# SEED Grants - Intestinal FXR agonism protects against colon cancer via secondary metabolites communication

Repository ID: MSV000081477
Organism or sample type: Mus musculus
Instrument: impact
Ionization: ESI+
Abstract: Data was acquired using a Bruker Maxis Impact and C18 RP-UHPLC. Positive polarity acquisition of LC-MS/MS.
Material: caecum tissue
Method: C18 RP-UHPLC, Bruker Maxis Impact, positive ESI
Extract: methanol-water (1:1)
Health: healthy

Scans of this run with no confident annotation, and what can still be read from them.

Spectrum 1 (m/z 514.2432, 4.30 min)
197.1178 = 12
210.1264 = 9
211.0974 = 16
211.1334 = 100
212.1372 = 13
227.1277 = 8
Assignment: Tentative formulas, best first: C26H37NNaO8+ (97% of fragment height).

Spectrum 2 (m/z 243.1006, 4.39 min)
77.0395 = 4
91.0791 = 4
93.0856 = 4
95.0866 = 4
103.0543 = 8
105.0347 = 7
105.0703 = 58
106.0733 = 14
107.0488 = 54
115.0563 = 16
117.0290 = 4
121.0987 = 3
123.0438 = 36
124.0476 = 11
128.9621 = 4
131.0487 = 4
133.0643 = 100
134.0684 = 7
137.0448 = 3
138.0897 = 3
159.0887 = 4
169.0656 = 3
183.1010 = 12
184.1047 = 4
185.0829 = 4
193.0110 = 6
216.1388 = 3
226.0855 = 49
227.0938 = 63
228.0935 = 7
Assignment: Tentatively Equol, Oc1ccc(C2COc3cc(O)ccc3C2)cc1 or a related isomer (C15H14O3, [M+H]+). (p = 0.64).
Ranked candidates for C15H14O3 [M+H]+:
- 0.38 Equol, Oc1ccc(C2COc3cc(O)ccc3C2)cc1
- 0.10 7,4'-Dihydroxyflavan, Oc1ccc(C2CCc3ccc(O)cc3O2)cc1
- 0.04 3-(3-hydroxyphenyl)-3,4-dihydro-2H-1-benzopyran-7-ol, Oc1cccc(C2COc3cc(O)ccc3C2)c1
- 0.48 not listed
Fragment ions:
- 133.0643 = C9H9O+
- 123.0438 = C7H7O2+
- 107.0488 = C7H7O+
- 105.0703 = C8H9+
- 105.0347 = C7H5O+
- 103.0543 = C8H7+
- 77.0395 = C6H5+

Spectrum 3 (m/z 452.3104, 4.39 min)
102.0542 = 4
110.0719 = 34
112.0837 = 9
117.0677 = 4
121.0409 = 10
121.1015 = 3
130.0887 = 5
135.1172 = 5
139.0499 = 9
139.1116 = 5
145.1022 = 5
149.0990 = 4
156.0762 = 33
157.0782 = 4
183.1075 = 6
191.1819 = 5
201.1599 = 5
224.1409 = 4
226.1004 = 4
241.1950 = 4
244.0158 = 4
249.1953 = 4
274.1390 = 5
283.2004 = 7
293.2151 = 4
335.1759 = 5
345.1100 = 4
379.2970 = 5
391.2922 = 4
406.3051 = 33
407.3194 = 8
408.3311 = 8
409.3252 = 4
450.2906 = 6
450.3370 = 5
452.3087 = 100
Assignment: Tentative composition C24H42N3O5+. (p = 0.59).
Ranked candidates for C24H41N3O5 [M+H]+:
- 0.12 O=C(O)CCCCCCCCCCCCCCCCC(=O)NC(Cc1cnc[nH]1)C(=O)O (in silico)
- 0.88 not listed
Fragment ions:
- 452.3087 = C24H42N3O5+ precursor
- 406.3051 = C23H40N3O3+ (loss of CH2O2)
- 379.2970 = C22H39N2O3+ (loss of C2H3NO2)
- 293.2151 = C21H27N+•
- 283.2004 = C15H27N2O3+
- 274.1390 = C11H20N3O5+
- 249.1953 = C15H25N2O+
- 241.1950 = C18H25+
- 226.1004 = C15H14O2+•
- 201.1599 = C10H21N2O2+
- 156.0762 = C6H10N3O2+
- 145.1022 = C11H13+
- 139.1116 = C9H15O+
- 139.0499 = C6H7N2O2+
- 135.1172 = C10H15+
- 121.1015 = C9H13+
- 110.0719 = C5H8N3+
- 102.0542 = C4H8NO2+

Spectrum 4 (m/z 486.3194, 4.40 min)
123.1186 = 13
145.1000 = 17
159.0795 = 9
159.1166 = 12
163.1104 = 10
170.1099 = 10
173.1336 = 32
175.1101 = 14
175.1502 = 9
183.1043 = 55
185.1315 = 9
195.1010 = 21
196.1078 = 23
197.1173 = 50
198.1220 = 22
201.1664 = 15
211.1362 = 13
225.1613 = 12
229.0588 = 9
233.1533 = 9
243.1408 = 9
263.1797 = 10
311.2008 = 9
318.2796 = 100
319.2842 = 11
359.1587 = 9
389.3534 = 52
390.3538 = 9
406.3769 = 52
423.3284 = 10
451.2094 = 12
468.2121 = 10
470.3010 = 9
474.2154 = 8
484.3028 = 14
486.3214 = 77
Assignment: Tentative composition C29H44NO5+. A better scan would help confirm this. (p = 0.90).
Fragment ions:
- 486.3214 = C29H44NO5+ precursor
- 318.2796 = C21H36NO+
- 311.2008 = C21H27O2+
- 263.1797 = C20H23+
- 233.1533 = C15H21O2+
- 211.1362 = C15H17N+•
- 197.1173 = C11H17O3+
- 195.1010 = C11H15O3+
- 185.1315 = C14H17+
- 183.1043 = C13H13N+•
- 173.1336 = C13H17+
- 159.1166 = C12H15+
- 159.0795 = C11H11O+
- 145.1000 = C11H13+

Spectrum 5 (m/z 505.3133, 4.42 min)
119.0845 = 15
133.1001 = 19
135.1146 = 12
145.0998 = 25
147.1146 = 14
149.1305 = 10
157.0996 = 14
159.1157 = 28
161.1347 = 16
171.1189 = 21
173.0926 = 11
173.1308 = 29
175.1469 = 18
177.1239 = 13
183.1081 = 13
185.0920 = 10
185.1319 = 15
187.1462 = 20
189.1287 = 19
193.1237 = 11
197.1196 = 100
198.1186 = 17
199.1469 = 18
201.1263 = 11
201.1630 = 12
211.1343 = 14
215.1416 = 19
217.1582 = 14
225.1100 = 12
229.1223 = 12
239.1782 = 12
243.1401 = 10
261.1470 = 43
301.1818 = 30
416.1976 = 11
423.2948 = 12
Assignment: Tentative composition C29H45O7+. A better scan would help confirm this.

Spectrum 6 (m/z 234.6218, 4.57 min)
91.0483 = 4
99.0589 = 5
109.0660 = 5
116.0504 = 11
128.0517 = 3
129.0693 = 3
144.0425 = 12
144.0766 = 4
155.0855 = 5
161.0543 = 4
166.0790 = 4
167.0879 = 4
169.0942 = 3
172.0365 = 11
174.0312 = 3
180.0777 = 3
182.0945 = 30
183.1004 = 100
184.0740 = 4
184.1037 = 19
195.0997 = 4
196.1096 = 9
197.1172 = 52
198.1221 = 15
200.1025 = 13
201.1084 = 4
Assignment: Unknown.

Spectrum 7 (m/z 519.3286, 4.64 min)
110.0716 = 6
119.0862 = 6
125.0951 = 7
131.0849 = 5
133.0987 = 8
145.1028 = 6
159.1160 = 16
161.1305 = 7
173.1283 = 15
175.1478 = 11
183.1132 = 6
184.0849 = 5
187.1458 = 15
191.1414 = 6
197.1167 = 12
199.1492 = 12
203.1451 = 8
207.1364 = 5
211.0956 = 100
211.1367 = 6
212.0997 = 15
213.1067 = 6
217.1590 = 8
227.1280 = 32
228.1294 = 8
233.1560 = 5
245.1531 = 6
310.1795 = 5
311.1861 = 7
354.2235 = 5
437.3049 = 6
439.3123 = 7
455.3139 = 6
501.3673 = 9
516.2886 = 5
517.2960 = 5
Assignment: Ion C30H47O7+, likely [M+H]+ of C30H46O7; structure open. A better scan would help confirm this. (p = 0.82).
Fragment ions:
- 455.3139 = C29H43O4+ (loss of CH2O2 + H2O)
- 437.3049 = C29H41O3+ (loss of CH6O4)
- 311.1861 = C17H27O5+
- 245.1531 = C16H21O2+
- 227.1280 = C12H19O4+
- 217.1590 = C15H21O+
- 211.0956 = C11H15O4+
- 207.1364 = C13H19O2+
- 199.1492 = C15H19+
- 197.1167 = C11H17O3+
- 175.1478 = C13H19+
- 159.1160 = C12H15+
- 131.0849 = C10H11+
- 125.0951 = C8H13O+
- 119.0862 = C9H11+

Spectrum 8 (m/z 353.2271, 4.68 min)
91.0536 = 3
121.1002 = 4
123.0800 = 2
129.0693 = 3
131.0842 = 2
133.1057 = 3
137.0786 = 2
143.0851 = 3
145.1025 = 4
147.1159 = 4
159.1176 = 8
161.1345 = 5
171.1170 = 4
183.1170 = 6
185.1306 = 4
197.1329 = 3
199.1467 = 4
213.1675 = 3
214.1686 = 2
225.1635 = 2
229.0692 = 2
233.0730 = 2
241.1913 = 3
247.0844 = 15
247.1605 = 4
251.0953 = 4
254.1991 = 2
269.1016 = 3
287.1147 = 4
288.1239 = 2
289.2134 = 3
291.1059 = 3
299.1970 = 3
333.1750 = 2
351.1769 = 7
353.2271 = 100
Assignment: Tentative composition C18H34NaO5+. A better scan would help confirm this.

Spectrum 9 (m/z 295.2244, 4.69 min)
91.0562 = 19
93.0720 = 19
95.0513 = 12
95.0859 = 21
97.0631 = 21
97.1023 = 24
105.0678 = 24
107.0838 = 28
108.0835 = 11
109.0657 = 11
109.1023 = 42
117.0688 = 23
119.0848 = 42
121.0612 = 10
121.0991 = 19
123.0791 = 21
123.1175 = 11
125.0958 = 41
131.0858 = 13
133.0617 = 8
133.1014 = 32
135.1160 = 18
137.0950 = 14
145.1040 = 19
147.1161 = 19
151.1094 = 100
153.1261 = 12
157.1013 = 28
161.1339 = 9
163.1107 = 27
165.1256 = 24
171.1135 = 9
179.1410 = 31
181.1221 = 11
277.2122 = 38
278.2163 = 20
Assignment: Ion formula C18H31O3+; adduct and structure open. A better scan would help confirm this.

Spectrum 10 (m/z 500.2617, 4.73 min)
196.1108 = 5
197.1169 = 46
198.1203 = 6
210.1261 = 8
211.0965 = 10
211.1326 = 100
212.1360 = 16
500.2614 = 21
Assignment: Tentatively COC(=O)C=Cc1cccc(N(Cc2ccc(-c3ccc(N(C)C)cc3)cc2)C(=O)C2CCCOC2)c1 or a related isomer (C31H34N2O4, [M+H]+). What was isolated is the M+1 isotope of that ion. (p = 0.50)

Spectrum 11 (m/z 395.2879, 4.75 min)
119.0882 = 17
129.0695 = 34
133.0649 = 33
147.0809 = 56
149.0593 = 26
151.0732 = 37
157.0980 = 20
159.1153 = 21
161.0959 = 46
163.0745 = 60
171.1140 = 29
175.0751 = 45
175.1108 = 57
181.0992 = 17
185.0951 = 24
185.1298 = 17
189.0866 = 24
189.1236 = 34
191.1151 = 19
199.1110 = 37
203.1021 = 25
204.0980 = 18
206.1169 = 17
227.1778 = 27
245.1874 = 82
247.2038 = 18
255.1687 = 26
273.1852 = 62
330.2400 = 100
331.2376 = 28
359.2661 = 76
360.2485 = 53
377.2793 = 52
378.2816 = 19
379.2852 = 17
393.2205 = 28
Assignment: Tentative composition C22H39N2O4+. The call may need more than this one scan. (p = 0.52).
Fragment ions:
- 377.2793 = C22H37N2O3+ (loss of H2O)
- 331.2376 = C20H31N2O2+ (loss of C2H8O2)
- 255.1687 = C13H23N2O3+
- 247.2038 = C17H27O+
- 245.1874 = C12H25N2O3+
- 206.1169 = C12H16NO2+
- 203.1021 = C8H15N2O4+
- 199.1110 = C14H15O+
- 189.1236 = C8H17N2O3+
- 189.0866 = C7H13N2O4+
- 185.1298 = C9H17N2O2+
- 185.0951 = C13H13O+
- 175.1108 = C12H15O+
- 175.0751 = C11H11O2+
- 171.1140 = C8H15N2O2+
- 163.0745 = C10H11O2+
- 161.0959 = C11H13O+
- 157.0980 = C7H13N2O2+
- 149.0593 = C9H9O2+
- 147.0809 = C10H11O+
- 133.0649 = C9H9O+
- 129.0695 = C10H9+

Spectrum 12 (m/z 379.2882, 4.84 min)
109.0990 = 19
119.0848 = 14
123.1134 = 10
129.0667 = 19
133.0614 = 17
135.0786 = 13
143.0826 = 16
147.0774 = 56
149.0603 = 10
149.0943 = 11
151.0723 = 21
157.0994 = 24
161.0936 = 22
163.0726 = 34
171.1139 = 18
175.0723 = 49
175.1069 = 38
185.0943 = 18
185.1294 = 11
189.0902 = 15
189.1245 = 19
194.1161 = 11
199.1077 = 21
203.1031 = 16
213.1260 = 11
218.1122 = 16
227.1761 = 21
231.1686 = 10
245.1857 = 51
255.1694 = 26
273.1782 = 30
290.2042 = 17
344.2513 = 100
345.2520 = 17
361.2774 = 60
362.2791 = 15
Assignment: Mass differences fit H2O to 361.2774, H2O + NH3 to 344.2513.

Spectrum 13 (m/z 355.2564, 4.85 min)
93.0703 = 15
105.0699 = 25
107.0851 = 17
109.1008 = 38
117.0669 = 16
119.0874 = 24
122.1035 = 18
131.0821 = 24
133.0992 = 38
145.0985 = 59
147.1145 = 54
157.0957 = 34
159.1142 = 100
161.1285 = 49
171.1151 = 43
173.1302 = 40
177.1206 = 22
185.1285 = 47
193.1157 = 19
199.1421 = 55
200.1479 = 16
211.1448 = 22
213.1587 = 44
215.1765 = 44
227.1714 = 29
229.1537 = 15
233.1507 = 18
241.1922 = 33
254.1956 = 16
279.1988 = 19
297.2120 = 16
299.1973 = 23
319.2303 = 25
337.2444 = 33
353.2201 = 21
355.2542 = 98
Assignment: Mass differences fit H2O to 337.2444. Fragments with one fitting formula: 109.1008 C8H13+, 107.0851 C8H11+, 105.0699 C8H9+, 93.0703 C7H9+.

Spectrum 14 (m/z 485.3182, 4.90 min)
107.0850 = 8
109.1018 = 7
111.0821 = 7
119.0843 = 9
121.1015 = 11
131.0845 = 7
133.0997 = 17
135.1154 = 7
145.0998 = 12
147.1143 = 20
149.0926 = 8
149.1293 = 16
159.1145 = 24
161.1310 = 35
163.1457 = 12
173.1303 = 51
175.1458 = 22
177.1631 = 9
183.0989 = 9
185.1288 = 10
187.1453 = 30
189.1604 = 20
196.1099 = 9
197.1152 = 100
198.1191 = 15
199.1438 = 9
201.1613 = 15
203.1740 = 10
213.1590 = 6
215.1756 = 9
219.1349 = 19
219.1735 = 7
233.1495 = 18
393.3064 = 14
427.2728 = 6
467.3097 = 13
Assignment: Mass differences fit H2O to 467.3097. Fragments with one fitting formula: 121.1015 C9H13+, 109.1018 C8H13+, 107.0850 C8H11+.

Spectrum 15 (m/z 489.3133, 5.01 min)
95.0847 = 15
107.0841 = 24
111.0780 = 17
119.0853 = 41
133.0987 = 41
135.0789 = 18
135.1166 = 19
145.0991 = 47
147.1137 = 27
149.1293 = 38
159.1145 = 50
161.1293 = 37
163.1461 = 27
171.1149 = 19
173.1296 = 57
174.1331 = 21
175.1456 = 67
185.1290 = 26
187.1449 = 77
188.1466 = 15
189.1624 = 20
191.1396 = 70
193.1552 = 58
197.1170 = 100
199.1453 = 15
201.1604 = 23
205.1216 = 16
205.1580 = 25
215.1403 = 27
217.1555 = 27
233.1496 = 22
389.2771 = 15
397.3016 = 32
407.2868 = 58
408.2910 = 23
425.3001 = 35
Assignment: Mass differences fit CH2O2 + H2O to 425.3001. Fragments with one fitting formula: 135.1166 C10H15+, 119.0853 C9H11+.
